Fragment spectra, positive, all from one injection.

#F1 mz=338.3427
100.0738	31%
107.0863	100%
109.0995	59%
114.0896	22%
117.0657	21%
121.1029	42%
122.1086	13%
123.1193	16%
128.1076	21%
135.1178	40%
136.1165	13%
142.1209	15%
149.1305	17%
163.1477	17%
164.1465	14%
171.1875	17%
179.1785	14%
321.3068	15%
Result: Composition C22H44NO+; not identified further. Much of the strong signal is not assigned to this ion. Eluted at 22.9 min.

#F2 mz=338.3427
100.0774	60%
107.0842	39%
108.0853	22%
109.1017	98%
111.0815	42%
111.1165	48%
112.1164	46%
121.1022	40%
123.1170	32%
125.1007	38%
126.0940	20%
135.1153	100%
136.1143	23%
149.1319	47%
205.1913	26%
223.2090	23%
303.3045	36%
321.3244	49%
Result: Composition C22H44NO+; not identified further. Confidence 0.96. Eluted at 23.0 min.
Peaks:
- 107.0842 C8H11+
- 109.1017 C8H13+
- 111.0815 C7H11O+
- 111.1165 C8H15+
- 121.1022 C9H13+
- 123.1170 C9H15+
- 135.1153 C10H15+
- 149.1319 C11H17+ loss of C11H27NO
- 303.3045 C22H39+ loss of H2O + NH3

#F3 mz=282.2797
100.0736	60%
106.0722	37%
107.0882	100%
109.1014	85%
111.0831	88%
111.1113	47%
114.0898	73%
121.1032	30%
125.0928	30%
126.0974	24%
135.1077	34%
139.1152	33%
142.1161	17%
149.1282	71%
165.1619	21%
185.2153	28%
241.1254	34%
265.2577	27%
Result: Ion formula probably C18H36NO+. Much of the strong signal is not assigned to this ion. Eluted at 25.3 min.

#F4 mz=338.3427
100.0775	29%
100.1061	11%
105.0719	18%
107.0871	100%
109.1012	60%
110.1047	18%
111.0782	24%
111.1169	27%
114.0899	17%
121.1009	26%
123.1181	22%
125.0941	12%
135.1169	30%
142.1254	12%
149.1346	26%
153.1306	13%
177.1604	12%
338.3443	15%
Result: Ion formula probably C22H44NO+. Confidence 0.85. Eluted at 22.8 min.
Peaks:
- 107.0871 C8H11+
- 109.1012 C8H13+
- 111.1169 C8H15+
- 114.0899 C6H12NO+
- 121.1009 C9H13+
- 123.1181 C9H15+
- 135.1169 C10H15+
- 338.3443 C22H44NO+ precursor

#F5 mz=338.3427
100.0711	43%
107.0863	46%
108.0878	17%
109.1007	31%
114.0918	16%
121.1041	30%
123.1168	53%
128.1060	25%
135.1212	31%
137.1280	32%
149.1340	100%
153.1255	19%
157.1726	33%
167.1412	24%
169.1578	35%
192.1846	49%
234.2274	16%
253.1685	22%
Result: Ion formula probably C22H44NO+. Much of the strong signal is not assigned to this ion. Eluted at 23.1 min.

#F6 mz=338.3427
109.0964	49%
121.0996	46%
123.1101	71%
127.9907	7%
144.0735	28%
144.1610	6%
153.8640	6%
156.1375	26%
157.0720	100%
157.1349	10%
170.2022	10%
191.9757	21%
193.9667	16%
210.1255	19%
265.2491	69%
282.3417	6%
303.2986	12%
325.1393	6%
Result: Ion formula probably C22H44NO+. This scan alone may not settle the call. Much of the strong signal is not assigned to this ion. Eluted at 23.3 min.

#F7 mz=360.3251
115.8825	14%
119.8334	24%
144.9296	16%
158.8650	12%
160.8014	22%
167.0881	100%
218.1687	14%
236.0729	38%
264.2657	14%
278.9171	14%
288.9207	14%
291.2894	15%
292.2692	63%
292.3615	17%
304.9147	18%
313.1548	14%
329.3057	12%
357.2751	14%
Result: Composition C22H43NNaO+; not identified further. Another ion of the same compound would help confirm this. Much of the strong signal is not assigned to this ion. Eluted at 22.8 min.

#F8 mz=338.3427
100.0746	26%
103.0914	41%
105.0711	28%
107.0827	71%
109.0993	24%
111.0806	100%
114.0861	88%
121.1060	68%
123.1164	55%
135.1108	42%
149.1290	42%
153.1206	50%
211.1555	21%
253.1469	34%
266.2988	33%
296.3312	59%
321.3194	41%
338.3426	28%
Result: Ion formula probably C22H44NO+. Much of the strong signal is not assigned to this ion. Eluted at 23.0 min.

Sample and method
Organism or sample type: Salinispora
Mass spectrometer: 6520 Quadrupole Time-of-Flight LC/MS
Project: Molecular networking and pattern-based genome mining improves discovery of biosynthetic gene clusters and their products from Salinispora
MassIVE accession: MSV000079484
